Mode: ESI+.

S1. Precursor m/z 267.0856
Dominant, >60%	91.0548 [C7H7+ (loss of C6H8O6)]	105.0703 [C8H9+ (loss of C5H6O6)]	203.0704 [C12H11O3+ (loss of CH2O2 + H2O)]
Major, 25-60%	98.9848	129.0702 [C10H9+ (loss of C3H6O6)]	131.0493 [C9H7O+ (loss of C4H8O5)]	131.0857 [C10H11+ (loss of C3H4O6)]	149.0598 [C9H9O2+ (loss of C4H6O4)]	157.0648 [C11H9O+ (loss of C2H6O5)]	159.0805 [C11H11O+ (loss of C2H4O5)]	177.0547 [C10H9O3+ (loss of C3H6O3)]	185.0597 [C12H9O2+ (loss of CH6O4)]	195.0651 [C10H11O4+ (loss of C3H4O2)]	231.0652 [C13H11O4+ (loss of 2 H2O)]	267.0873 [C13H15O6+ precursor]
Minor, 5-25%	103.0546 [C8H7+ (loss of C5H8O6)]	116.0623 [C9H8+•]	117.0701 [C9H9+ (loss of C4H6O6)]	126.0915	128.0624 [C10H8+•]	133.0652 [C9H9O+ (loss of C4H6O5)]	141.0699 [C11H9+ (loss of C2H6O6)]	159.0442 [C10H7O2+ (loss of C3H8O4)]	175.0755 [C11H11O2+ (loss of C2H4O4)]	187.0240 [C7H7O6+ (loss of C6H8)]	195.0327	219.0822	249.0754 [C13H13O5+ (loss of H2O)]
Which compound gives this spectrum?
Likely formula C13H14O6 ([M+H]+, ion C13H15O6+). (p = 0.82). Elutes at 5.0 min.

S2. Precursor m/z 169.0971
Dominant, >60%	70.0658 [C4H8N+ (loss of C4H5NO2)]	169.0972 [C8H13N2O2+ precursor]
Minor, 5-25%	72.0451 [C3H6NO+ (loss of C5H7NO)]	81.0341 [C5H5O+ (loss of C3H8N2O)]	85.0290 [C4H5O2+ (loss of C4H8N2)]	95.0496 [C6H7O+ (loss of C2H6N2O)]	96.0812 [C6H10N+ (loss of C2H3NO2)]	98.0605 [C5H8NO+ (loss of C3H5NO)]	111.0444 [C6H7O2+ (loss of C2H6N2)]	113.0237	137.0234	141.0547	141.1023 [C7H13N2O+ (loss of CO)]
Trace, <5%	109.0288 [C6H5O2+ (loss of C2H8N2)]	113.1077	123.0078	123.0443 [C7H7O2+ (loss of CH6N2)]	124.0759 [C7H10NO+ (loss of CH3NO)]	125.0599 [C7H9O2+ (loss of CH4N2)]	127.0392	131.0340	141.0184	151.0391	152.0708
Annotation?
[M+H]+ of C8H12N2O2; best candidate, uncertain: Cyclo(-Ala-Pro), CC1N=C(O)C2CCCN2C1=O. (p = 0.67). Elutes at 5.0 min.
Ranked candidates for C8H12N2O2 [M+H]+: Cyclo(-Ala-Pro), CC1N=C(O)C2CCCN2C1=O 67%; something else 33%

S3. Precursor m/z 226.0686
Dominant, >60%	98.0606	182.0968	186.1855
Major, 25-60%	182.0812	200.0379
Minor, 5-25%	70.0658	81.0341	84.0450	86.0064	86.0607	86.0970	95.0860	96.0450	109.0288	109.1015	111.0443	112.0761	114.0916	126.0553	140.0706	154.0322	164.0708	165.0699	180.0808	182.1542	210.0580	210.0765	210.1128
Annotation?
Ion formula C8H13NNaO5+; adduct and structure open. This ion alone may not settle the call. Much of the strong signal is not assigned to this ion. Elutes at 5.0 min.

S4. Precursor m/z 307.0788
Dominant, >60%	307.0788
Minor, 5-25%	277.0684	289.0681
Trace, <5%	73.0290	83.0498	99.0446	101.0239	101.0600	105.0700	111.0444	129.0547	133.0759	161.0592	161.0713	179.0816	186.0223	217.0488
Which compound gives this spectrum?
Candidate ion formulas, none certain: C13H16NaO7+ 0.42; C8H20O10P+ 0.33; C11H11N6O5+ 0.25. Losses from the precursor: H2O to 289.0681, CH2O to 277.0684. By mass alone: 133.0759 C8H9N2+, 111.0444 C6H7O2+, 101.0239 C4H5O3+, 99.0446 C5H7O2+, 83.0498 C5H7O+, 73.0290 C3H5O2+. Elutes at 5.0 min.

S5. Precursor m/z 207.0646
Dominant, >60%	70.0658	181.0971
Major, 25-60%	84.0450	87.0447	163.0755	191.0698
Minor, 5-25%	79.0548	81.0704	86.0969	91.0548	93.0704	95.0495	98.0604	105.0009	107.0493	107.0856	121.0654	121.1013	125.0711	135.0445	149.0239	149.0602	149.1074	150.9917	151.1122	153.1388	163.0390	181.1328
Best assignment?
Losses from the precursor: CO2 to 163.0755, C3H2O3 to 121.0654. By mass alone: 125.0711 C6H9N2O+, 121.0654 C8H9O+, 107.0856 C8H11+, 107.0493 C7H7O+, 98.0604 C5H8NO+, 95.0495 C6H7O+, 93.0704 C7H9+, 91.0548 C7H7+, 87.0447 C4H7O2+, 84.0450 C4H6NO+, 81.0704 C6H9+, 79.0548 C6H7+. Elutes at 5.0 min.

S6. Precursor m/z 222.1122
Dominant, >60%	124.0397 [C6H6NO2+ (loss of C6H10O)]	160.0969	178.0730
Major, 25-60%	164.0699	178.0992 [C11H14O2+•]	206.0811 [C11H12NO3+ (loss of CH4)]
Minor, 5-25%	70.0659 [C4H8N+ (loss of C8H8O3)]	79.0549 [C6H7+ (loss of C6H9NO3)]	81.0340 [C5H5O+ (loss of C7H11NO2)]	88.0764 [C4H10NO+ (loss of C8H6O2)]	91.0546 [C7H7+ (loss of C5H9NO3)]	93.0706 [C7H9+ (loss of C5H7NO3)]	94.0658 [C6H8N+ (loss of C6H8O3)]	110.0605 [C6H8NO+ (loss of C6H8O2)]	119.0164	121.0653 [C8H9O+ (loss of C4H7NO2)]	132.0811 [C9H10N+ (loss of C3H6O3)]	134.0603 [C8H8NO+ (loss of C4H8O2)]	136.0758 [C8H10NO+ (loss of C4H6O2)]	137.0600 [C8H9O2+ (loss of C4H7NO)]	150.0547 [C8H8NO2+ (loss of C4H8O)]	150.0919 [C9H12NO+ (loss of C3H4O2)]	150.1031	178.0485	178.0862 [C10H12NO2+ (loss of C2H4O)]	180.0661 [C9H10NO3+ (loss of C3H6)]	196.1101 [C11H16O3+•]	206.1172
What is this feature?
Best ion formula, uncertain: C12H16NO3+. (p = 0.77). Elutes at 5.1 min.

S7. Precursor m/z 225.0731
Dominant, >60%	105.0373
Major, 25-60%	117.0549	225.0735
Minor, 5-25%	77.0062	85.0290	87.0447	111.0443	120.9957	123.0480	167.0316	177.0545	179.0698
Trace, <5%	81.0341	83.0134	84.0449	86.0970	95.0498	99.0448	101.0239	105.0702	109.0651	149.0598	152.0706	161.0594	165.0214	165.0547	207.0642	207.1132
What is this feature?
Best ion formula, uncertain: C9H14NaO5+. This spectrum alone may not be enough to confirm it. Elutes at 5.1 min.

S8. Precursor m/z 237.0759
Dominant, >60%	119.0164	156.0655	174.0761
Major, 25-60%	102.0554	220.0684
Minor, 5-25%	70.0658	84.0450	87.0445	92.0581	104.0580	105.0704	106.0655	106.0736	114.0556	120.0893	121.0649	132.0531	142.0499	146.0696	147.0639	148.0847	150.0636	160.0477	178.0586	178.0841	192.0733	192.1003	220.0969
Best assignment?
By mass alone: 156.0655 C7H10NO3+, 142.0499 C6H8NO3+, 121.0649 C8H9O+, 114.0556 C5H8NO2+, 106.0655 C7H8N+, 105.0704 C8H9+, 102.0554 C4H8NO2+, 87.0445 C4H7O2+, 84.0450 C4H6NO+. Elutes at 5.1 min.

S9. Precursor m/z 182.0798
Dominant, >60%	111.0444 [C6H7O2+ (loss of C3H5NO)]	136.0758 [C8H10NO+ (loss of CH2O2)]	164.0706 [C9H10NO2+ (loss of H2O)]	182.0807 [C9H12NO3+ precursor]
Major, 25-60%	83.0498 [C5H7O+ (loss of C4H5NO2)]
Minor, 5-25%	70.0658 [C4H8N+ (loss of C5H4O3)]	72.0815	80.0502 [C5H6N+ (loss of C4H6O3)]	84.0813 [C5H10N+ (loss of C4H2O3)]	91.0549 [C7H7+ (loss of C2H5NO3)]	94.0656 [C6H8N+ (loss of C3H4O3)]	108.0449 [C6H6NO+ (loss of C3H6O2)]	108.0810 [C7H10N+ (loss of C2H2O3)]	110.0605 [C6H8NO+ (loss of C3H4O2)]	110.0968 [C7H12N+ (loss of C2O3)]	112.0761 [C6H10NO+ (loss of C3H2O2)]	115.0393 [C5H7O3+ (loss of C4H5N)]	118.0655 [C8H8N+ (loss of CH2O2 + H2O)]	122.0604 [C7H8NO+ (loss of C2H4O2)]	125.0713	126.0747	136.0394 [C7H6NO2+ (loss of C2H6O)]	136.1116	138.0914 [C8H12NO+ (loss of CO2)]	140.0707 [C7H10NO2+ (loss of C2H2O)]	154.0497 [C7H8NO3+ (loss of C2H4)]	154.0864 [C8H12NO2+ (loss of CO)]	164.0171
Annotation?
Likely formula C9H11NO3 ([M+H]+, ion C9H12NO3+). (p = 0.79). Elutes at 5.1 min.

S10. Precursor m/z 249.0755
Dominant, >60%	107.0496 [C7H7O+ (loss of C6H6O4)]	127.0392 [C6H7O3+ (loss of C7H6O2)]	136.0759
Major, 25-60%	83.0497 [C5H7O+ (loss of C8H6O4)]	87.0448 [C4H7O2+ (loss of C9H6O3)]	91.0548 [C7H7+ (loss of C6H6O5)]	105.0374	111.0445 [C6H7O2+ (loss of C7H6O3)]	115.0394 [C5H7O3+ (loss of C8H6O2)]	121.0288 [C7H5O2+ (loss of C6H8O3)]	223.1080
Minor, 5-25%	79.0549 [C6H7+ (loss of C7H6O5)]	81.0342 [C5H5O+ (loss of C8H8O4)]	81.0706 [C6H9+ (loss of C7H4O5)]	93.0704 [C7H9+ (loss of C6H4O5)]	95.0495 [C6H7O+ (loss of C7H6O4)]	95.0862	97.0290 [C5H5O2+ (loss of C8H8O3)]	105.0704 [C8H9+ (loss of C5H4O5)]	113.0600 [C6H9O2+ (loss of C7H4O3)]	125.0236 [C6H5O3+ (loss of C7H8O2)]	127.0737	150.0549	160.0747	178.0862	205.0497 [C11H9O4+ (loss of C2H4O)]	233.0442 [C12H9O5+ (loss of CH4)]	234.0694
Which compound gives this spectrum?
Best ion formula, uncertain: C13H13O5+. (p = 0.81). Elutes at 5.2 min.

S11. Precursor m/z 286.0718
Dominant, >60%	157.0168 [C3H9O5S+ (loss of C7H8NNa)]	158.0246 [C4H9NNaO2S+ (loss of C6H8O3)]
Minor, 5-25%	151.0366 [C6H8NaO3+ (loss of C4H9NO2S)]	152.0444	201.0192 [C6H10NaO4S+ (loss of C4H7NO)]	286.0715 [C10H17NNaO5S+ precursor]
Trace, <5%	95.0108 [C3H4NaO2+ (loss of C7H13NO3S)]	95.0346	222.0738
What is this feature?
Likely formula C10H17NO5S ([M+Na]+, ion C10H17NNaO5S+). (p = 0.73). Elutes at 5.2 min.

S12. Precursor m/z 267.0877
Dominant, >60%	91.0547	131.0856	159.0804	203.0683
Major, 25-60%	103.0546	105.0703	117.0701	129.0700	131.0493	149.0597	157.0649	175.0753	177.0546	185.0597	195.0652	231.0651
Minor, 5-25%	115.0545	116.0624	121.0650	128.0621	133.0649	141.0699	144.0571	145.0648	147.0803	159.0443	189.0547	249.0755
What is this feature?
Losses from the precursor: C6H8O6 to 91.0547. By mass alone: 159.0804 C11H11O+, 157.0649 C11H9O+, 147.0803 C10H11O+, 145.0648 C10H9O+, 141.0699 C11H9+, 131.0856 C10H11+, 129.0700 C10H9+, 121.0650 C8H9O+, 117.0701 C9H9+, 115.0545 C9H7+, 105.0703 C8H9+, 103.0546 C8H7+, 91.0547 C7H7+. Elutes at 5.2 min.

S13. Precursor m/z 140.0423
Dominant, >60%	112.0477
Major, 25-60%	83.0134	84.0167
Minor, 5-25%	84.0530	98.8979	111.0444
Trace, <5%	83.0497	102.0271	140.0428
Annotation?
Ion formula C7H7O3+; adduct and structure open. The selected precursor is its M+1 isotope peak. Elutes at 5.2 min.

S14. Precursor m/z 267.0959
Dominant, >60%	180.0631 [C7H11NNaO3+ (loss of C3H5NO2)]	239.1002 [C9H16N2NaO4+ (loss of CO)]
Major, 25-60%	91.0547 [C7H7+ (loss of C3H9N2NaO5)]	105.0703 [C8H9+ (loss of C2H7N2NaO5)]	129.0700 [C10H9+ (loss of H7N2NaO5)]	131.0857 [C10H11+ (loss of H5N2NaO5)]	157.0649	159.0805	177.0547 [C10H9O3+ (loss of H7N2NaO2)]	185.0598	203.0724	203.0785	267.0984 [C10H16N2NaO5+ precursor]
Minor, 5-25%	103.0546 [C8H7+ (loss of C2H9N2NaO5)]	115.0544 [C9H7+ (loss of CH9N2NaO5)]	116.0624 [C9H8+•]	117.0701 [C9H9+ (loss of CH7N2NaO5)]	121.0649 [C8H9O+ (loss of C2H7N2NaO4)]	128.0622 [C10H8+•]	131.0493 [C9H7O+ (loss of CH9N2NaO4)]	133.0649 [C9H9O+ (loss of CH7N2NaO4)]	138.0526 [C5H9NNaO2+ (loss of C5H7NO3)]	141.0699	149.0597 [C9H9O2+ (loss of CH7N2NaO3)]	159.0443	175.0755	195.0653 [C10H11O4+ (loss of H5N2NaO)]	231.0651
What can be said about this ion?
Likely formula C10H16N2O5 ([M+Na]+, ion C10H16N2NaO5+). This ion alone may not settle the call. (p = 0.70). Elutes at 5.3 min.

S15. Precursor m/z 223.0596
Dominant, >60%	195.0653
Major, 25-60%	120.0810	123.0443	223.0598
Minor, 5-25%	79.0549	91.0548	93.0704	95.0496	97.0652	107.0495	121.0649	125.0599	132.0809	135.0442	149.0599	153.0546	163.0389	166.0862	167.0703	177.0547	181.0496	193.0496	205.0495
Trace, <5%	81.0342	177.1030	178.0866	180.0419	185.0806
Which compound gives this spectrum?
Losses from the precursor: CO to 195.0653, CH2O to 193.0496, C2H2O to 181.0496, CH2O2 to 177.0547. By mass alone: 153.0546 C8H9O3+, 125.0599 C7H9O2+, 123.0443 C7H7O2+, 121.0649 C8H9O+, 107.0495 C7H7O+, 97.0652 C6H9O+, 95.0496 C6H7O+, 93.0704 C7H9+, 91.0548 C7H7+, 79.0549 C6H7+. Elutes at 5.4 min.

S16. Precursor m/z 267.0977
Dominant, >60%	180.0632	239.1002
Major, 25-60%	91.0548 [C7H7+ (loss of C5H8N2O5)]	131.0856 [C10H11+ (loss of C2H4N2O5)]	203.0784	267.0968 [C12H15N2O5+ precursor]
Minor, 5-25%	103.0546 [C8H7+ (loss of C4H8N2O5)]	105.0703 [C8H9+ (loss of C4H6N2O5)]	115.0545 [C9H7+ (loss of C3H8N2O5)]	116.0624	117.0702 [C9H9+ (loss of C3H6N2O5)]	128.0622	129.0700 [C10H9+ (loss of C2H6N2O5)]	131.0492 [C9H7O+ (loss of C3H8N2O4)]	138.0526	141.0699 [C11H9+ (loss of CH6N2O5)]	149.0598 [C9H9O2+ (loss of C3H6N2O3)]	157.0649 [C11H9O+ (loss of CH6N2O4)]	159.0442 [C10H7O2+ (loss of C2H8N2O3)]	159.0805 [C11H11O+ (loss of CH4N2O4)]	163.0844	175.0754 [C11H11O2+ (loss of CH4N2O3)]	177.0547 [C10H9O3+ (loss of C2H6N2O2)]	185.0597	189.0547 [C11H9O3+ (loss of CH6N2O2)]	195.0653 [C10H11O4+ (loss of C2H4N2O)]	231.0650	249.0757
Which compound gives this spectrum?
Best ion formula, uncertain: C12H15N2O5+. This spectrum alone may not be enough to confirm it. (p = 0.60). Elutes at 5.5 min.
Ranked candidates for C12H14N2O5 [M+H]+: CNc1ccccc1C(=O)NC(CC(=O)O)C(=O)O (in silico) 12%; something else 88%

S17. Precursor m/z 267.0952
Dominant, >60%	180.0631	239.1002
Major, 25-60%	91.0547 [C7H7+ (loss of C5H8N2O5)]	131.0857 [C10H11+ (loss of C2H4N2O5)]	203.0785	267.0969 [C12H15N2O5+ precursor]
Minor, 5-25%	103.0546 [C8H7+ (loss of C4H8N2O5)]	105.0703 [C8H9+ (loss of C4H6N2O5)]	115.0545 [C9H7+ (loss of C3H8N2O5)]	116.0624	117.0701 [C9H9+ (loss of C3H6N2O5)]	121.0650 [C8H9O+ (loss of C4H6N2O4)]	128.0623	129.0700 [C10H9+ (loss of C2H6N2O5)]	131.0493 [C9H7O+ (loss of C3H8N2O4)]	138.0527	141.0700 [C11H9+ (loss of CH6N2O5)]	149.0598 [C9H9O2+ (loss of C3H6N2O3)]	157.0649 [C11H9O+ (loss of CH6N2O4)]	159.0444 [C10H7O2+ (loss of C2H8N2O3)]	159.0805 [C11H11O+ (loss of CH4N2O4)]	163.0844	175.0754 [C11H11O2+ (loss of CH4N2O3)]	177.0547 [C10H9O3+ (loss of C2H6N2O2)]	185.0598	195.0654 [C10H11O4+ (loss of C2H4N2O)]	231.0652	249.0756
What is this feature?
Best ion formula, uncertain: C12H15N2O5+. (p = 0.74). Elutes at 5.5 min.

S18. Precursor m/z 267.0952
Dominant, >60%	181.0667	240.1036
Major, 25-60%	130.0735	132.0892	136.0620	137.0236 [C7H5O3+ (loss of C3H11N2NaO2)]	160.0842	180.0634 [C7H11NNaO3+ (loss of C3H5NO2)]	204.0821
Minor, 5-25%	81.0341 [C5H5O+ (loss of C5H11N2NaO4)]	91.0549 [C7H7+ (loss of C3H9N2NaO5)]	92.0582	105.0706 [C8H9+ (loss of C2H7N2NaO5)]	106.0737	109.0291 [C6H5O2+ (loss of C4H11N2NaO3)]	118.0734	126.0314	132.0533	136.0160	142.0740	150.0637	158.0685	176.0805	178.0580	186.0636 [C7H10N2O4+•]	196.0690	222.0753	232.0689
Annotation?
Likely formula C10H16N2O5 ([M+Na]+, ion C10H16N2NaO5+). Class: Carboxylic acids and derivatives. This ion alone may not settle the call. (p = 0.91). Elutes at 5.6 min.

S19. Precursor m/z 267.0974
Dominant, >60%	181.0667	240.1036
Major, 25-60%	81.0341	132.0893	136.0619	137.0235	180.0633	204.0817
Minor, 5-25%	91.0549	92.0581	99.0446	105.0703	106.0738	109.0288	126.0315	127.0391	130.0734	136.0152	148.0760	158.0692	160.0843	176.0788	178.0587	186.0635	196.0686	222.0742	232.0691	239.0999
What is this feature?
Best ion formula, uncertain: C12H15N2O5+. A better scan would help confirm this. Elutes at 5.6 min.

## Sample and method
Source given for the study: Streptomyces
Instrument: Q Exactive
Study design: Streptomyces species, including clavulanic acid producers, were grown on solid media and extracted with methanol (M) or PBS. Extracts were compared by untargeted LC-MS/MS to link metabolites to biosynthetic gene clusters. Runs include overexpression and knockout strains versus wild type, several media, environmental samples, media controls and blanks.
Sample: genotype: wild type; extract: methanol
Title: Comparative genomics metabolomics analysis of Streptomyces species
